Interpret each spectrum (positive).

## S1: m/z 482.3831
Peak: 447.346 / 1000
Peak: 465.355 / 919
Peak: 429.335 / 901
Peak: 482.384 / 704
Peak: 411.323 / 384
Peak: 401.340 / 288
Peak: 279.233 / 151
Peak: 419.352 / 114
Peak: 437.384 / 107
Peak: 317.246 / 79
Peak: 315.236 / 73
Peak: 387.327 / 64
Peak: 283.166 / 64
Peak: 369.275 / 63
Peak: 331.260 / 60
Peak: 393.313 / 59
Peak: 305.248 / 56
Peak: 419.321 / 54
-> Ion formula probably C28H52NO5+. Another ion of the same compound would help confirm this. tR 0.9 min.
Peak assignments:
279.233: C18H31O2+
305.248: C20H33O2+
387.327: C26H43O2+ loss of C2H9NO3
401.340: C27H45O2+ loss of CH7NO3
419.352: C27H47O3+ loss of CH5NO2
429.335: C28H45O3+ loss of 2 H2O + NH3
447.346: C28H47O4+ loss of H2O + NH3
482.384: precursor

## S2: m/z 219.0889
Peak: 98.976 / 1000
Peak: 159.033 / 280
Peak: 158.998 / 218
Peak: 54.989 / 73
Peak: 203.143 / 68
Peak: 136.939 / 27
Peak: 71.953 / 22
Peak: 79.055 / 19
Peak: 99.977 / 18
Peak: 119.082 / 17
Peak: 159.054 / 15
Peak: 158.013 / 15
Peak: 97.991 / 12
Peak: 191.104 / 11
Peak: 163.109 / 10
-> Reads as metal adduct ion. tR 0.9 min.

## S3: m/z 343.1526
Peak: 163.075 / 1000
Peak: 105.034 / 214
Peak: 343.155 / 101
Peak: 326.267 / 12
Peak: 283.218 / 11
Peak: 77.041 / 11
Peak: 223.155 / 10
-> Tentatively Di(propylene glycol) dibenzoate, CC(COCC(C)OC(=O)c1ccccc1)OC(=O)c1ccccc1 (C20H22O5, [M+H]+). tR 0.9 min.
Structure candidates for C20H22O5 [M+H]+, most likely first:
Di(propylene glycol) dibenzoate, CC(COCC(C)OC(=O)c1ccccc1)OC(=O)c1ccccc1 (0.69)
2-(2-benzoyloxypropoxy)propyl benzoate, CC(COC(=O)c1ccccc1)OCC(C)OC(=O)c1ccccc1 (0.09)
3-(3-benzoyloxypropoxy)propyl benzoate, O=C(OCCCOCCCOC(=O)c1ccccc1)c1ccccc1 (0.08)
2-(1-benzoyloxypropan-2-yloxy)propyl benzoate, CC(COC(=O)c1ccccc1)OC(C)COC(=O)c1ccccc1 (0.08)
other (0.06)
Peak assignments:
105.034: C7H5O+
163.075: C10H11O2+
343.155: precursor

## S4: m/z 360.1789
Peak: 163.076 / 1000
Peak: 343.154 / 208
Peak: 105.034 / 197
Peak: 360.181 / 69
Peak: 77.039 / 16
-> [M+NH4]+ of C20H22O5; a weak lead is Di(propylene glycol) dibenzoate, CC(COCC(C)OC(=O)c1ccccc1)OC(=O)c1ccccc1 or something close to it. tR 0.9 min.
Structure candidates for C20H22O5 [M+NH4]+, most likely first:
Di(propylene glycol) dibenzoate, CC(COCC(C)OC(=O)c1ccccc1)OC(=O)c1ccccc1 (0.40)
3-(3-benzoyloxypropoxy)propyl benzoate, O=C(OCCCOCCCOC(=O)c1ccccc1)c1ccccc1 (0.08)
2-(2-benzoyloxypropoxy)propyl benzoate, CC(COC(=O)c1ccccc1)OCC(C)OC(=O)c1ccccc1 (0.04)
2-(1-benzoyloxypropan-2-yloxy)propyl benzoate, CC(COC(=O)c1ccccc1)OC(C)COC(=O)c1ccccc1 (0.03)
other (0.45)
Peak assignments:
105.034: C7H5O+
163.076: C10H11O2+
343.154: C20H23O5+ loss of NH3
360.181: precursor

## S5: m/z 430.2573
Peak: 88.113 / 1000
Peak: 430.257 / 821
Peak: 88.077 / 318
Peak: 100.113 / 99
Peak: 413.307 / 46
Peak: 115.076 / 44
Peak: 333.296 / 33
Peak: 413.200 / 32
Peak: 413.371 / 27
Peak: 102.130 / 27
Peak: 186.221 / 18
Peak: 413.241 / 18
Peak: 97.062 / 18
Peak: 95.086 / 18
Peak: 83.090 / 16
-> Tentative formulas, best first: C25H36NO5+ (56% of fragment height). Assuming C25H36NO5+: peaks explained: 115.076 C6H11O2+, 88.113 C5H14N+, 88.077 C4H10NO+. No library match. tR 0.9 min.

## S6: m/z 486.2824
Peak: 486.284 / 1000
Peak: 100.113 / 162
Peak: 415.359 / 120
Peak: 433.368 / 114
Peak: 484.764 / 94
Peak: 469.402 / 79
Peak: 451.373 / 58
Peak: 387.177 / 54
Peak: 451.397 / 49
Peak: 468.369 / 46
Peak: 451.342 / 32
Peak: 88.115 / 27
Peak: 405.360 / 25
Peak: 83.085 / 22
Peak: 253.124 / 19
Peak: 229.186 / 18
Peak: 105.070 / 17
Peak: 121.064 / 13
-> Fragments with one fitting formula: 105.070 C8H9+, 83.085 C6H11+. No confident formula. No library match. tR 0.9 min.

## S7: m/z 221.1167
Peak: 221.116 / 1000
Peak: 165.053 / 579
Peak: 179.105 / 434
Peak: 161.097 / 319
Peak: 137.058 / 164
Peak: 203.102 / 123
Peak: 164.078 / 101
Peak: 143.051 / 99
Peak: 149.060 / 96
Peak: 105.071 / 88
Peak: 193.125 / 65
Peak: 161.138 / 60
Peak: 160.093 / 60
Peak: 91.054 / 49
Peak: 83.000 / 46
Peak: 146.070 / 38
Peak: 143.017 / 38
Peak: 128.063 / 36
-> Composition C13H17O3+; not identified further. A better scan would help confirm this. tR 1.0 min.

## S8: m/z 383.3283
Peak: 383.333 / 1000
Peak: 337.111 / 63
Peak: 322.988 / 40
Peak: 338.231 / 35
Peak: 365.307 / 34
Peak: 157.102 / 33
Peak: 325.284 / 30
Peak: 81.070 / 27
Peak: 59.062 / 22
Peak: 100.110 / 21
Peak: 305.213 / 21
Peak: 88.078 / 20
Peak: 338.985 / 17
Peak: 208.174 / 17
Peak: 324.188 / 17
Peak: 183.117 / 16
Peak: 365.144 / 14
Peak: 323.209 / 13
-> Fragments with one fitting formula: 157.102 C12H13+, 81.070 C6H9+. No confident formula. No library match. tR 1.0 min.

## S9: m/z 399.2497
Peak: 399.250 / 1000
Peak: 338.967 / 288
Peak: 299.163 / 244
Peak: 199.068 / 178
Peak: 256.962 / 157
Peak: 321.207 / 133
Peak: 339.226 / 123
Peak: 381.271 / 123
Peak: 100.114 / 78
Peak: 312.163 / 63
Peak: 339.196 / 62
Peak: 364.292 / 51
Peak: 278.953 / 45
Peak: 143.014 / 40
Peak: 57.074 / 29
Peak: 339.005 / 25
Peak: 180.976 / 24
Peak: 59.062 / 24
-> Composition C18H40O7P+; not identified further. tR 1.0 min.

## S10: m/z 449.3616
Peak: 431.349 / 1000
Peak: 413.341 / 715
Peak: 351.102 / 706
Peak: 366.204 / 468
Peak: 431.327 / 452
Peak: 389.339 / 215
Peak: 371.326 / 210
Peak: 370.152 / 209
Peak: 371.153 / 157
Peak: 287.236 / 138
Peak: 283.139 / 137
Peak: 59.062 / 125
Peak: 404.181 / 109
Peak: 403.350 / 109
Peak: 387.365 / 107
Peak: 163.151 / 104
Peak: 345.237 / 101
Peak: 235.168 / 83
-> Ion formula probably C28H49O4+. Another ion of the same compound would help confirm this. tR 1.0 min.

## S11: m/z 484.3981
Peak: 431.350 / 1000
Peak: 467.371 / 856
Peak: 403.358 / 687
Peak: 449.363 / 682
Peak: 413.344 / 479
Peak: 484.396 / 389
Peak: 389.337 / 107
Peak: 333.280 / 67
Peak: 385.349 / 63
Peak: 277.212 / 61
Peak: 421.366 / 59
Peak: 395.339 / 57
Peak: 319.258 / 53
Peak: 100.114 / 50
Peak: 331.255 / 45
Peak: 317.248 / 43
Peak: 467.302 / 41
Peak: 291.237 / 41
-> Ion formula probably C28H54NO5+. Another ion of the same compound would help confirm this. tR 1.0 min.

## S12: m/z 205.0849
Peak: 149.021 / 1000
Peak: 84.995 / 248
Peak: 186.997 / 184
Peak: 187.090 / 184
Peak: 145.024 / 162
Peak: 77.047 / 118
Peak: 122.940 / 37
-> Composition C12H13O3+; not identified further. A better scan would help confirm this. Some main peaks are unassigned, so the spectrum may be mixed. tR 1.0 min.

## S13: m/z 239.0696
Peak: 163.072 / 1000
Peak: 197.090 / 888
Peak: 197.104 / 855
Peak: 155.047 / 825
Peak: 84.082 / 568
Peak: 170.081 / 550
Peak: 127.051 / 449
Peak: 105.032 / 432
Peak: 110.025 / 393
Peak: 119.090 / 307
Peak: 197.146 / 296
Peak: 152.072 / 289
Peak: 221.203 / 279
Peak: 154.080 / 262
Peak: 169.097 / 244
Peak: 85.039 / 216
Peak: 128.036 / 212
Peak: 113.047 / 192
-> Fragments with one fitting formula: 85.039 C3H5N2O+, 84.082 C5H10N+. No confident formula. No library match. tR 1.0 min.

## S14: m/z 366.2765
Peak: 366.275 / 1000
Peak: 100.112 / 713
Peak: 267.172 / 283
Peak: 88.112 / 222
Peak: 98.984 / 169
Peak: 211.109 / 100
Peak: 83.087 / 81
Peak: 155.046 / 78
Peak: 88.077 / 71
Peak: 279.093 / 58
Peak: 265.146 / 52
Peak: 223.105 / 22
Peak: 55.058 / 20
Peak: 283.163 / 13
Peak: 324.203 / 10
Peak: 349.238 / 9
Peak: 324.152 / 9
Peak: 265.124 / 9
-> Ion formula probably C18H41NO4P+. Class: Organic phosphoric acids and derivatives. tR 1.0 min.
Peak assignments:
83.087: C6H11+
88.112: C5H14N+
98.984: H4O4P+
100.112: C6H14N+
155.046: C4H12O4P+
267.172: C12H28O4P+ loss of C6H13N
366.275: precursor

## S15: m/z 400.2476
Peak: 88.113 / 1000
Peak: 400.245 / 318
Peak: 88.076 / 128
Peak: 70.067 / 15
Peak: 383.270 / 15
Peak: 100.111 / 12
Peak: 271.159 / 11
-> Tentative formulas, best first: C24H34NO4+ (86% of fragment height). If right, neutral C24H33NO4, [M+H]+. Assuming C24H34NO4+: main product ions: 88.113 C5H14N+, 88.076 C4H10NO+. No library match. tR 1.0 min.

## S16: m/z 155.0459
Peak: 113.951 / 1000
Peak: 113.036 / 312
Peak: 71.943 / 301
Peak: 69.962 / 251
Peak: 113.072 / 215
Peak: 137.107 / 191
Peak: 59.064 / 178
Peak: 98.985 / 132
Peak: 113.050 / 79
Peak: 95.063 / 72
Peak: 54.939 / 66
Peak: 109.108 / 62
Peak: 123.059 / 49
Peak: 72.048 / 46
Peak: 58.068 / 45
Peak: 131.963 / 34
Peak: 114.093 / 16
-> Reads as inorganic or metal-containing ion. tR 1.1 min.

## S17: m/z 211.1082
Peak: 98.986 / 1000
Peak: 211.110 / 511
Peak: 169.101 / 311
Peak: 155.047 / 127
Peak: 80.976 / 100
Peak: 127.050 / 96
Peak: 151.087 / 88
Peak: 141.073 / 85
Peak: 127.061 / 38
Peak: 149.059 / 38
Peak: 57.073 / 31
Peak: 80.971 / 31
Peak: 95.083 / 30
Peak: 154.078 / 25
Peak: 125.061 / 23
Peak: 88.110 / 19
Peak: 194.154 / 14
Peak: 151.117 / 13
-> Composition C8H20O4P+; not identified further. A better scan would help confirm this. Some main peaks are unassigned, so the spectrum may be mixed. tR 1.1 min.

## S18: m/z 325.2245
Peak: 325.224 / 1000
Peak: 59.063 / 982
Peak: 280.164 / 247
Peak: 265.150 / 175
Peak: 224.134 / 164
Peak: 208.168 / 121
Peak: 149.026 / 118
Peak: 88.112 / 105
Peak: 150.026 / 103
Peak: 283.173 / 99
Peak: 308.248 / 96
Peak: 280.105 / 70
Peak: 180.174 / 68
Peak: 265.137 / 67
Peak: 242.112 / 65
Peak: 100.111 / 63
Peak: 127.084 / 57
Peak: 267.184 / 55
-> Ion formula probably C14H34N2O4P+. Another ion of the same compound would help confirm this. tR 1.1 min.

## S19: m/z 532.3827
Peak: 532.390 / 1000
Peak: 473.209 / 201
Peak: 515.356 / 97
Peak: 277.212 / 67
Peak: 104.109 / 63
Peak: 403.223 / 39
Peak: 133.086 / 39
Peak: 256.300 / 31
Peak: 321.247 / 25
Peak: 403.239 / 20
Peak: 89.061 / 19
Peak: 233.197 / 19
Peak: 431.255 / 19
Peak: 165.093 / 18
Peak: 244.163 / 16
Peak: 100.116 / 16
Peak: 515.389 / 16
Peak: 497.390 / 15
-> Fragments with one fitting formula: 133.086 C6H13O3+, 89.061 C4H9O2+. No confident formula. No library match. tR 1.1 min.

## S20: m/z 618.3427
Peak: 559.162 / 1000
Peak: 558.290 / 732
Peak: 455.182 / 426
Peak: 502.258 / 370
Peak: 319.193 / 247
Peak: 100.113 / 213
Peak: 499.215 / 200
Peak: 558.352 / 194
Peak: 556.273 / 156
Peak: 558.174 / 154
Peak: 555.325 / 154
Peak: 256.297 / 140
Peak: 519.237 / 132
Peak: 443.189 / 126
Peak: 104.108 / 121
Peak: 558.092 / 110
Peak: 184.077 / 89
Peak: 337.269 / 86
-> Fragments with one fitting formula: 104.108 C5H14NO+, 100.113 C6H14N+. No confident formula. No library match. tR 1.1 min.

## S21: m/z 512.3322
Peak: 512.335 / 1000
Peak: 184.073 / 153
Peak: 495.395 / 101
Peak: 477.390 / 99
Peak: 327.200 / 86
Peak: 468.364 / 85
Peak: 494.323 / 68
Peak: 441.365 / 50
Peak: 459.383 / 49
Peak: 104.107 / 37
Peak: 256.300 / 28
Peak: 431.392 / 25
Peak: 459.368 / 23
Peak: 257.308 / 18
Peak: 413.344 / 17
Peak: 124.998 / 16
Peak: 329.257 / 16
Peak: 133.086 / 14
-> Ion formula probably C24H51NO8P+. tR 1.2 min.

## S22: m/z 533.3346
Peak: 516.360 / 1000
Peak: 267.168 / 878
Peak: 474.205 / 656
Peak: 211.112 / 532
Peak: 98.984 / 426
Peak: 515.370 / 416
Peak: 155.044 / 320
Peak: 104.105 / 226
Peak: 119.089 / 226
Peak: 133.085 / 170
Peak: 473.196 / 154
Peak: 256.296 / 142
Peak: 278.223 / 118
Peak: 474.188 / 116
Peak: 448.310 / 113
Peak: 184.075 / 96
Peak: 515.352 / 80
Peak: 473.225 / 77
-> Composition C24H55O8P2+; not identified further. tR 1.2 min.

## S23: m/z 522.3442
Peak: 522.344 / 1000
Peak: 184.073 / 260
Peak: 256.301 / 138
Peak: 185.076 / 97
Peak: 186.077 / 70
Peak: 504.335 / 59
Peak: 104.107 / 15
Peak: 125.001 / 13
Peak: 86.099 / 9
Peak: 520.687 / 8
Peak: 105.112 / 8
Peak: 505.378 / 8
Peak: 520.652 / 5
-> A weak lead: LPC 18:2, C26H50NO7P, [M+H]+. What was isolated is the M+2 isotope of that ion. tR 1.2 min.

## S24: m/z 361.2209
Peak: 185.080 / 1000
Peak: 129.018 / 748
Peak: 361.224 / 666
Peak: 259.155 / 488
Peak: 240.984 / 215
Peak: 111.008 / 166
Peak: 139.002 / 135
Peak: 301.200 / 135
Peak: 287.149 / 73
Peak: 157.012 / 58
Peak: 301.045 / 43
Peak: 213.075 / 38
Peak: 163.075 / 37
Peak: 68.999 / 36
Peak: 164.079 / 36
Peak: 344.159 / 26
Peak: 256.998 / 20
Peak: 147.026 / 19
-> Likely Tributyl citrate, CCCCOC(=O)CC(O)(CC(=O)OCCCC)C(=O)OCCCC (C18H32O7, [M+H]+). Class: Carboxylic acids and derivatives. tR 1.4 min.
Structure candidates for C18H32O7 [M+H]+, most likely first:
Tributyl citrate, CCCCOC(=O)CC(O)(CC(=O)OCCCC)C(=O)OCCCC (0.88)
other (0.12)
Peak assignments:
111.008: C5H3O3+
129.018: C5H5O4+
185.080: C9H13O4+
259.155: C13H23O5+
287.149: C14H23O6+ loss of C4H10O
301.200: C16H29O5+ loss of C2H4O2
361.224: precursor

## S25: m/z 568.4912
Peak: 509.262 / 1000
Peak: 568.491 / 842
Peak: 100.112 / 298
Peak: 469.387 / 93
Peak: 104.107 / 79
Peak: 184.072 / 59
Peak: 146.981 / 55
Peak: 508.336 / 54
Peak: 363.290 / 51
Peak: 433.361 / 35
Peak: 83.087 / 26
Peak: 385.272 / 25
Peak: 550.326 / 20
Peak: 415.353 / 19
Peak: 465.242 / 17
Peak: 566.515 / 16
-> Fragments with one fitting formula: 104.107 C5H14NO+, 100.112 C6H14N+. No confident formula. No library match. tR 1.5 min.

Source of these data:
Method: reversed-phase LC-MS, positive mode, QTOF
Run type: pooled QC
Project: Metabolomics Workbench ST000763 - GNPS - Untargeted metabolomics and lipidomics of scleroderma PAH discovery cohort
